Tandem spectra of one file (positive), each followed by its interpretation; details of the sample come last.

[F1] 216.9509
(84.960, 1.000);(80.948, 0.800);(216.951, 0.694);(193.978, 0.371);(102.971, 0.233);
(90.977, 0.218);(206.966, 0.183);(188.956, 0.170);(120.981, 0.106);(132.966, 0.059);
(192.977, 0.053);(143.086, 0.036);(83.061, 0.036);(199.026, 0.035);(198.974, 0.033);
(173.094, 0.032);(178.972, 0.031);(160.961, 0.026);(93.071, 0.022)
Reads as inorganic or metal-containing ion. Confidence 0.80. Retention 34 s.

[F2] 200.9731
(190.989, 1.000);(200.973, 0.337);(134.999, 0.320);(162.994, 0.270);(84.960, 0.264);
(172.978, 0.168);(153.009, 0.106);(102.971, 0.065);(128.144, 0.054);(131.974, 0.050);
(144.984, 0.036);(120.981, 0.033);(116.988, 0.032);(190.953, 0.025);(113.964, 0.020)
Likely calcium adduct ion: CaC8H3NO3+. Confidence 0.93. Retention 32 s.

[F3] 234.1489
(234.149, 1.000) = C14H20NO2+ (precursor);(136.062, 0.038);(216.103, 0.026);(174.128, 0.026) = C12H16N+ (loss of C2H4O2);(202.124, 0.023) = C13H16NO+ (loss of CH4O);
(99.045, 0.016) = C5H7O2+;(188.107, 0.015) = C12H14NO+ (loss of C2H6O);(142.086, 0.014) = C7H12NO2+ (loss of C7H8);(83.050, 0.012) = C5H7O+;(111.044, 0.012) = C6H7O2+;
(146.096, 0.012) = C10H12N+ (loss of C4H8O2);(216.139, 0.011) = C14H18NO+ (loss of H2O);(100.076, 0.011) = C5H10NO+;(125.060, 0.010) = C7H9O2+;(202.108, 0.010);
(184.097, 0.010);(147.104, 0.010) = C10H13N+•;(160.113, 0.008) = C11H14N+ (loss of C3H6O2);(113.060, 0.008) = C6H9O2+;(128.071, 0.008) = C6H10NO2+;
(170.082, 0.007);(110.060, 0.007) = C6H8NO+;(98.060, 0.006) = C5H8NO+;(202.087, 0.006);(174.092, 0.006) = C11H12NO+ (loss of C3H8O);
(124.076, 0.006) = C7H10NO+;(185.045, 0.006);(97.065, 0.005) = C6H9O+
Tentative composition C14H20NO2+. Confidence 0.88. Retention 40 s.

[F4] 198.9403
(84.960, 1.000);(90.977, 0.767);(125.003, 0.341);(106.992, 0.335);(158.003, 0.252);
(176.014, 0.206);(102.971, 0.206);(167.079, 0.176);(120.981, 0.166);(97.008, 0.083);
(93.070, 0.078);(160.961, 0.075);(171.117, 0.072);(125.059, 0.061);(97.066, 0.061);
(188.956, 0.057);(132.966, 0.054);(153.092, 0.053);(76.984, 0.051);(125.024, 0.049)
Reads as inorganic or metal-containing ion. Confidence 0.80. Retention 34 s.

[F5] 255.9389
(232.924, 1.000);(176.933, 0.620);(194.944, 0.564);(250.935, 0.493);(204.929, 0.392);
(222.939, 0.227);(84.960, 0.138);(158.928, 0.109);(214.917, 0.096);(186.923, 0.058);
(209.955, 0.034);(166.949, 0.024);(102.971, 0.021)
Reads as inorganic or metal-containing ion. Confidence 0.80. Retention 33 s.

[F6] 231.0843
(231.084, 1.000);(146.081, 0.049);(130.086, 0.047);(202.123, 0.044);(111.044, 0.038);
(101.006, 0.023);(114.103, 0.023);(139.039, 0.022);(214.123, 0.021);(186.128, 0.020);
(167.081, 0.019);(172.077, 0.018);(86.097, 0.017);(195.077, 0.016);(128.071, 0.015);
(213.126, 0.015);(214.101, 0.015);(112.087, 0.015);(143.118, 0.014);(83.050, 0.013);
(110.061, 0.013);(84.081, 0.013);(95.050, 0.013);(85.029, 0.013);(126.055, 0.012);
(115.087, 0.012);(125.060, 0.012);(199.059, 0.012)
Losses from the precursor: CH4O to 199.059. Fragments with one fitting formula: 128.071 C6H10NO2+, 126.055 C6H8NO2+, 115.087 C5H11N2O+, 112.087 C5H10N3+, 110.061 C6H8NO+, 95.050 C6H7O+, 84.081 C5H10N+. Possible markers: 84.081 (lysine or pipecolate immonium). No confident formula. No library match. Retention 38 s.

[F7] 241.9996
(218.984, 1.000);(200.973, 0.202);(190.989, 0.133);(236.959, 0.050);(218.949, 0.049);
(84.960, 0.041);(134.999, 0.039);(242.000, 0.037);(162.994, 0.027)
Reads as inorganic or metal-containing ion. Confidence 0.80. Retention 33 s.

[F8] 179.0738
(117.055, 1.000) = C5H9O3+ (loss of C2H6S);(75.045, 0.473) = C3H7O2+;(99.045, 0.104) = C5H7O2+ (loss of C2H8OS);(147.085, 0.077);(85.029, 0.068) = C4H5O2+ (loss of C3H10OS);
(89.024, 0.049) = C3H5O3+ (loss of C4H10S);(161.096, 0.030);(162.092, 0.026);(137.060, 0.026);(85.048, 0.024);
(84.045, 0.023);(87.045, 0.022)
Likely formula C7H15O3S ([M]+, ion C7H15O3S+). Confidence 0.89. Retention 37 s.
Possible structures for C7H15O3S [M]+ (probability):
(4-carboxy-3-hydroxybutyl)-dimethylsulfanium, C[S+](C)CCC(O)CC(=O)O (10%)
COC(=O)C(O)CC[S+](C)C (in silico) (7%)
COC(=O)CC(O)C[S+](C)C (in silico) (4%)
not listed (79%)

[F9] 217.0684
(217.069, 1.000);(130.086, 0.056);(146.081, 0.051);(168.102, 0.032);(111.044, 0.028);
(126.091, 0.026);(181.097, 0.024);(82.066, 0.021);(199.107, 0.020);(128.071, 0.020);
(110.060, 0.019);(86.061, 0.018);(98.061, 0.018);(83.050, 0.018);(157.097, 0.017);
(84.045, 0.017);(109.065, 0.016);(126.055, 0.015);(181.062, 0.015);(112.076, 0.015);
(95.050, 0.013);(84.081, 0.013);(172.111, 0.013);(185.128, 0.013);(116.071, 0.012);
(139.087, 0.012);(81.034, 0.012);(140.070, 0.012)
Fragments with one fitting formula: 126.055 C6H8NO2+, 112.076 C6H10NO+, 110.060 C6H8NO+, 98.061 C5H8NO+, 86.061 C4H8NO+, 84.045 C4H6NO+, 82.066 C5H8N+, 81.034 C5H5O+. Possible markers: 84.045 (glutamate or glutamine fragment). No confident formula. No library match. Retention 37 s.

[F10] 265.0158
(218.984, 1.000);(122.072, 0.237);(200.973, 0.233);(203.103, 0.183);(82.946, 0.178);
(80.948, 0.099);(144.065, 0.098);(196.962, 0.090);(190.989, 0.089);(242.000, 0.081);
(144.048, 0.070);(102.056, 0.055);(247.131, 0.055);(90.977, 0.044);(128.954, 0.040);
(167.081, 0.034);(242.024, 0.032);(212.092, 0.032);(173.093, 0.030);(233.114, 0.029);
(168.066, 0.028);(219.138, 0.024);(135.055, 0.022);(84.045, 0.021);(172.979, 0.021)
No confident formula. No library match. Retention 34 s.

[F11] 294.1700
(294.171, 1.000) = C16H24NO4+ (precursor);(262.127, 0.054);(276.196, 0.040);(276.160, 0.030) = C16H22NO3+ (loss of H2O);(244.117, 0.027);
(124.112, 0.024) = C8H14N+;(276.124, 0.021);(220.133, 0.019);(234.149, 0.018) = C14H20NO2+ (loss of C2H4O2);(248.166, 0.017) = C15H22NO2+ (loss of CH2O2);
(96.081, 0.017) = C6H10N+;(126.055, 0.013) = C6H8NO2+;(111.045, 0.011) = C6H7O2+;(82.066, 0.011) = C5H8N+;(230.154, 0.011) = C15H20NO+ (loss of CH2O2 + H2O);
(234.112, 0.011);(277.120, 0.010);(124.076, 0.010) = C7H10NO+;(276.088, 0.010);(128.071, 0.010) = C6H10NO2+;
(152.071, 0.010) = C8H10NO2+;(206.118, 0.009) = C12H16NO2+ (loss of C4H8O2);(248.127, 0.009);(134.096, 0.009) = C9H12N+;(216.102, 0.009) = C13H14NO2+ (loss of C3H10O2);
(110.060, 0.009) = C6H8NO+;(83.050, 0.009) = C5H7O+;(98.061, 0.008) = C5H8NO+
Tentative composition C16H24NO4+. Confidence 0.54. Retention 39 s.

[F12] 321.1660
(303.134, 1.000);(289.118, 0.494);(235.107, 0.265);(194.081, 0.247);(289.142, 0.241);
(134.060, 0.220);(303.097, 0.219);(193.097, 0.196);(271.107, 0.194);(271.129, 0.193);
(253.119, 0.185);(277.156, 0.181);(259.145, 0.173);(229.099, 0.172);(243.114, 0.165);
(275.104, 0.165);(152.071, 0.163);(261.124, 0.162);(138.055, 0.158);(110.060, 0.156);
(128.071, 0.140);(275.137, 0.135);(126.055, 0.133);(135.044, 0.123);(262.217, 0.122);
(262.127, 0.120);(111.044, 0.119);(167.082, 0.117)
Losses from the precursor: CH4O to 289.142. Fragments with one fitting formula: 128.071 C6H10NO2+, 126.055 C6H8NO2+, 111.044 C6H7O2+, 110.060 C6H8NO+. No confident formula. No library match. Retention 38 s.

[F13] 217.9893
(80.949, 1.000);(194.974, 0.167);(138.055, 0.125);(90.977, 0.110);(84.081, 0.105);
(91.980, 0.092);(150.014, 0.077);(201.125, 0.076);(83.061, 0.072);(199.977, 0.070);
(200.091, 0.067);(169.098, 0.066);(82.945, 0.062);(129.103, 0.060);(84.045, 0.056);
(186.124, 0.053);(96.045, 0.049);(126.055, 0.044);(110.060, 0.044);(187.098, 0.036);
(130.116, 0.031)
Reads as inorganic or metal-containing ion. Confidence 0.80. Retention 35 s.

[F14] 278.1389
(278.139, 1.000) = C15H20NO4+ (precursor);(260.129, 0.057) = C15H18NO3+ (loss of H2O);(218.117, 0.040) = C13H16NO2+ (loss of C2H4O2);(246.112, 0.037) = C14H16NO3+ (loss of CH4O);(260.165, 0.033);
(246.134, 0.029);(260.089, 0.025);(234.149, 0.021) = C14H20NO2+ (loss of CO2);(232.133, 0.021) = C14H18NO2+ (loss of CH2O2);(204.102, 0.020) = C12H14NO2+ (loss of C3H6O2);
(158.082, 0.020) = C7H12NO3+;(126.055, 0.017) = C6H8NO2+;(232.097, 0.017) = C13H14NO3+ (loss of C2H6O);(204.138, 0.016) = C13H18NO+ (loss of C2H2O3);(196.097, 0.015) = C10H14NO3+ (loss of C5H6O);
(163.087, 0.015);(84.045, 0.014) = C4H6NO+;(200.107, 0.014) = C13H14NO+ (loss of C2H6O3);(111.044, 0.013) = C6H7O2+;(160.111, 0.013);
(236.128, 0.013) = C13H18NO3+ (loss of C2H2O);(110.060, 0.013) = C6H8NO+;(162.091, 0.013) = C10H12NO+;(124.076, 0.012) = C7H10NO+;(102.092, 0.012) = C5H12NO+;
(98.061, 0.012) = C5H8NO+;(128.071, 0.012) = C6H10NO2+;(218.152, 0.011)
Likely formula C15H19NO4 ([M+H]+, ion C15H20NO4+). Confidence 0.70. Retention 40 s.

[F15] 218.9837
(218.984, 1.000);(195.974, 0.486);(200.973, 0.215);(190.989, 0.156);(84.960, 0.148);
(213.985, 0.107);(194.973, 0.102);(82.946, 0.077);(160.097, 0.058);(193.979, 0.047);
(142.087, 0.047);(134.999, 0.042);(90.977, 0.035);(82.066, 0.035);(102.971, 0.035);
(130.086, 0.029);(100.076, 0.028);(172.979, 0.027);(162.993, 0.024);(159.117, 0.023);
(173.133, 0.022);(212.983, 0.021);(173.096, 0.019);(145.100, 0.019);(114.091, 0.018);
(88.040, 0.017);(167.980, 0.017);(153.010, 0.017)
Reads as inorganic or metal-containing ion. Confidence 0.80. Retention 33 s.

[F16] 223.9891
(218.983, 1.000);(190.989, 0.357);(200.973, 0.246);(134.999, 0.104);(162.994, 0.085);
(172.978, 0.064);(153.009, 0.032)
Reads as metal adduct ion. Confidence 0.58. Retention 33 s.

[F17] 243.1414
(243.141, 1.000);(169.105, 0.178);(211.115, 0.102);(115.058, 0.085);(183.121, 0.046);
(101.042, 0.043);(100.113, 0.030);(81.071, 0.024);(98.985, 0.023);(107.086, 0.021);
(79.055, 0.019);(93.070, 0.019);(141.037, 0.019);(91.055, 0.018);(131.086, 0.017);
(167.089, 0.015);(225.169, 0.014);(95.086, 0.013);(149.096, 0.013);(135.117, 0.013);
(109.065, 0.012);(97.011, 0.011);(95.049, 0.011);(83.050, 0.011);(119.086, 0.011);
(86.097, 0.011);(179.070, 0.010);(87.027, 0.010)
Losses from the precursor: CH4O to 211.115, C2H4O2 to 183.121. Fragments with one fitting formula: 135.117 C10H15+, 109.065 C7H9O+, 107.086 C8H11+, 95.086 C7H11+, 95.049 C6H7O+, 93.070 C7H9+, 86.097 C5H12N+, 83.050 C5H7O+, 81.071 C6H9+, 79.055 C6H7+. No confident formula. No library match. Retention 41 s.

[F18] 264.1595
(264.160, 1.000) = C15H22NO3+ (precursor);(126.055, 0.110) = C6H8NO2+;(246.111, 0.103);(232.118, 0.059);(84.045, 0.051) = C4H6NO+;
(214.107, 0.034);(218.118, 0.030) = C13H16NO2+ (loss of C2H6O);(232.097, 0.028);(246.154, 0.028);(204.102, 0.028) = C12H14NO2+ (loss of C3H8O);
(190.123, 0.027) = C12H16NO+ (loss of C3H6O2);(169.049, 0.023);(220.133, 0.022) = C13H18NO2+ (loss of C2H4O);(196.060, 0.022);(154.050, 0.022) = C7H8NO3+;
(246.131, 0.021);(111.044, 0.021) = C6H7O2+;(128.071, 0.019) = C6H10NO2+;(168.065, 0.017) = C8H10NO3+ (loss of C7H12);(138.055, 0.017) = C7H8NO2+;
(172.060, 0.016);(182.081, 0.016) = C9H12NO3+ (loss of C6H10);(204.138, 0.016) = C13H18NO+ (loss of C2H4O2);(176.107, 0.015) = C11H14NO+ (loss of C4H8O2);(196.097, 0.014) = C10H14NO3+ (loss of C5H8);
(83.050, 0.014) = C5H7O+;(104.071, 0.013) = C4H10NO2+;(160.112, 0.013) = C11H14N+
Tentative composition C15H22NO3+. Confidence 0.76. Retention 40 s.

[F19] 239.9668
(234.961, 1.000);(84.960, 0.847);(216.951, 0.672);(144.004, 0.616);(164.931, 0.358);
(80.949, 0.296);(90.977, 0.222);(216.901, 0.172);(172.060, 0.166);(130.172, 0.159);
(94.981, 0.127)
Reads as inorganic or metal-containing ion. Confidence 0.80. Retention 34 s.

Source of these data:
Source given for the study: environmental samples
MS platform: Q Exactive
Preparation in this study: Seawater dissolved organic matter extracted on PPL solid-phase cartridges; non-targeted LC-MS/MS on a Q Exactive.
Extract: PPL solid-phase extraction
Material: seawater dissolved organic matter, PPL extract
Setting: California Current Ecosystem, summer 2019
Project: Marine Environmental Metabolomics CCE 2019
